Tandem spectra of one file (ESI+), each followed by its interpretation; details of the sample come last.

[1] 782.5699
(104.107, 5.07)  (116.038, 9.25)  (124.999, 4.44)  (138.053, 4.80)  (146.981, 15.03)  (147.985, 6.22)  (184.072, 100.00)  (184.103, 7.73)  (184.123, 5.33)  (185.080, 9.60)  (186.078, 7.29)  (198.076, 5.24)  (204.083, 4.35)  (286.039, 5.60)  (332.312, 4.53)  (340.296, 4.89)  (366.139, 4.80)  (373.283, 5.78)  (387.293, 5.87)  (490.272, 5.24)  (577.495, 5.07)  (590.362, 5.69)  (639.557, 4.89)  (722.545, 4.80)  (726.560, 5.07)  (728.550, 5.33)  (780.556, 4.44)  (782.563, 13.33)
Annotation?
Tentative composition C44H81NO8P+. RT 447 s.
Peak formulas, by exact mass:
m/z 722.545 C42H77NO6P+ loss of C2H4O2
m/z 577.495 C33H70O5P+
m/z 373.283 C21H42O3P+
m/z 198.076 C9H12NO4+
m/z 185.080 C9H13O4+
m/z 124.999 C2H6O4P+
m/z 104.107 C5H14NO+

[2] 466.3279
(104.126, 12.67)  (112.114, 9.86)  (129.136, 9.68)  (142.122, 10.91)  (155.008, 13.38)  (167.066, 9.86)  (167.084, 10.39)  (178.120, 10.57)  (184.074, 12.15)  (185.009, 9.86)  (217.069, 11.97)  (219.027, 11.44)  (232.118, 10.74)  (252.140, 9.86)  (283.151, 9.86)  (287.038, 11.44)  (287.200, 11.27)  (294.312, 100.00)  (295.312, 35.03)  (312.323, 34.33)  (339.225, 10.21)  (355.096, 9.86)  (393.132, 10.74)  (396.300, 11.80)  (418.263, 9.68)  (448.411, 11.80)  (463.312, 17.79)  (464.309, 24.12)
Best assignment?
Tentative composition C23H49NO6P+. RT 449 s.

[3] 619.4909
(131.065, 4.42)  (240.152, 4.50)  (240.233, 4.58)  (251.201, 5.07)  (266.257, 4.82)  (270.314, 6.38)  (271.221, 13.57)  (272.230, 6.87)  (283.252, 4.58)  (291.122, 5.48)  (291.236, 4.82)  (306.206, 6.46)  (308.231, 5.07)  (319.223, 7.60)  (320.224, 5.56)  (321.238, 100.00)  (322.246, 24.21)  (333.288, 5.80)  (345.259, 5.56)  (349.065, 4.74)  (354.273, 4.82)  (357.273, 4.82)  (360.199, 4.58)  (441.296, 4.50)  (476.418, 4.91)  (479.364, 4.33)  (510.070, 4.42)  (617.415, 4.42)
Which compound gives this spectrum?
Tentative composition C36H68NaO6+. A better scan would help confirm this. RT 456 s.
Peak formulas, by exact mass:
m/z 357.273 C22H38NaO2+
m/z 321.238 C18H34NaO3+
m/z 251.201 C16H27O2+

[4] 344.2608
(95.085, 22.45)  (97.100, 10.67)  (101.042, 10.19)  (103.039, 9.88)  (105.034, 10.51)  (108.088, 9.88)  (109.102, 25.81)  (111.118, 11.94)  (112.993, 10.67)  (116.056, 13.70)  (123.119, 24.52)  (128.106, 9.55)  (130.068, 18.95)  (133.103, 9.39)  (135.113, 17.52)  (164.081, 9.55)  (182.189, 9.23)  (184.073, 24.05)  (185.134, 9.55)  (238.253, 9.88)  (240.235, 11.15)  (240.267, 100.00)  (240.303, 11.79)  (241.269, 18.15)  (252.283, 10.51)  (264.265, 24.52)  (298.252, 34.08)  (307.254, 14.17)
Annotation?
By mass alone: 109.102 C8H13+, 103.039 C4H7O3+, 97.100 C7H13+, 95.085 C7H11+. RT 457 s.

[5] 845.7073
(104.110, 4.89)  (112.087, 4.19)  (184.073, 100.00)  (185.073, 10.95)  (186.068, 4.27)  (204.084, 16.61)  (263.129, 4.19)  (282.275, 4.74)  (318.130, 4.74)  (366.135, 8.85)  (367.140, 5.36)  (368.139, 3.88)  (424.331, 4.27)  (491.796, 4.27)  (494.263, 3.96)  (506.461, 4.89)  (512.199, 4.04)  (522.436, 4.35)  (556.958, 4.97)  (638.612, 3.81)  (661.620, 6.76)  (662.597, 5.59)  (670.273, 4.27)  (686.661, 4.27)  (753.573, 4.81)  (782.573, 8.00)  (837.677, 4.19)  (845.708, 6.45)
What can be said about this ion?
Probably SM 43:1;O3, C48H97N2O7P, as [M+H]+. RT 460 s.

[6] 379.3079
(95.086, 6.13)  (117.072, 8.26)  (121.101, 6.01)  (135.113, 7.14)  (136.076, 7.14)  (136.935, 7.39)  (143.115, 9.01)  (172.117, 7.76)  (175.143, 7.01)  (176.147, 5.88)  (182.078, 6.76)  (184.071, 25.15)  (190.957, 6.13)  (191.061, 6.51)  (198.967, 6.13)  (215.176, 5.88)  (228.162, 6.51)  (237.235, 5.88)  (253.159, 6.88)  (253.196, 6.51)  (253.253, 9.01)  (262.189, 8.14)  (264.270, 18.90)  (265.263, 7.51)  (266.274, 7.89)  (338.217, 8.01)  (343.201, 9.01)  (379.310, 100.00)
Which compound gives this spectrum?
By mass alone: 136.076 C8H10NO+, 121.101 C9H13+, 95.086 C7H11+. Often a marker: 136.076 (tyrosine immonium); isomers are possible. RT 464 s.

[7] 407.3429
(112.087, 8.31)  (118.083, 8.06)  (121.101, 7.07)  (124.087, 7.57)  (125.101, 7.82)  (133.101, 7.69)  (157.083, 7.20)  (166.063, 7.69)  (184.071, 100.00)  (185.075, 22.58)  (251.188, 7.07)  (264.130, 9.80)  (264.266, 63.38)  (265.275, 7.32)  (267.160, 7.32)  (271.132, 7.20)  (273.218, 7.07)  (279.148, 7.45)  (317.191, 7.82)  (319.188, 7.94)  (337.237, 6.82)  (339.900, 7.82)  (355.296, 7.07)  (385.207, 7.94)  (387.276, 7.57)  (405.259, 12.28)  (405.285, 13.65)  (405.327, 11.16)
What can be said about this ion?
By mass alone: 133.101 C10H13+, 121.101 C9H13+. RT 465 s.

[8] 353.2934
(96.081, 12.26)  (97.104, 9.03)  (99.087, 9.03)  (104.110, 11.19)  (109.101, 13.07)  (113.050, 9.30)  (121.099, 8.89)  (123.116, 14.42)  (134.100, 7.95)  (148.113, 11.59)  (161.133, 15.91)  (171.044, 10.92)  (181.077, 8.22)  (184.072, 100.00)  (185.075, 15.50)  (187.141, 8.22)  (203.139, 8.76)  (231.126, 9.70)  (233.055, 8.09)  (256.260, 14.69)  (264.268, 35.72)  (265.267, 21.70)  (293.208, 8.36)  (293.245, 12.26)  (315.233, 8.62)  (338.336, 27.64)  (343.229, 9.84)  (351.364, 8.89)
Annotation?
By mass alone: 161.133 C12H17+, 123.116 C9H15+, 109.101 C8H13+, 96.081 C6H10N+. RT 467 s.

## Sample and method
Species: Homo sapiens
Instrument: maXis
This injection: clinical group: cystic fibrosis; treatment: culture in medium at set pH; material: cystic fibrosis sputum; dose: pH 6
Study: WinCF pH Experiment Dec 2015
Tags: Cystic Fibrosis
